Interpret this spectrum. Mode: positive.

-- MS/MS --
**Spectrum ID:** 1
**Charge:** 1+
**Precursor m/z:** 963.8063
peak 83.061 I=100 [C4H7N2+]
peak 877.717 I=26 [C56H95NO6+•]
peak 91.933 I=22
peak 878.720 I=22 [C56H96NO6+]
peak 81.071 I=20 [C6H9+]
peak 903.749 I=14 [C59H99O6+]
peak 95.086 I=10 [C7H11+]
peak 91.927 I=9
peak 88.113 I=9 [C5H14N+]
peak 132.905 I=7
peak 879.732 I=7 [C59H95N2O3+]
peak 67.055 I=7 [C5H7+]
peak 109.102 I=6 [C8H13+]
peak 80.949 I=6
peak 906.722 I=6
peak 256.160 I=5
peak 83.086 I=5 [C6H11+]
peak 431.112 I=5
peak 224.284 I=5
peak 253.020 I=5
peak 107.086 I=4 [C8H11+]
peak 69.071 I=4 [C5H9+]
peak 172.047 I=4
peak 82.945 I=4
peak 71.086 I=4 [C5H11+]
-> Best ion formula, uncertain: C61H107N2O6+. This ion alone may not settle the call. (p = 0.54). Retention 974 s.

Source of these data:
Source: Homo sapiens
Acquired on: Q-Exactive
Preparation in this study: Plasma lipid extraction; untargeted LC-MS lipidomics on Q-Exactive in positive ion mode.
Material: plasma
Method: positive mode LC-MS, Q-Exactive
Clinical group: early-stage lung cancer
Data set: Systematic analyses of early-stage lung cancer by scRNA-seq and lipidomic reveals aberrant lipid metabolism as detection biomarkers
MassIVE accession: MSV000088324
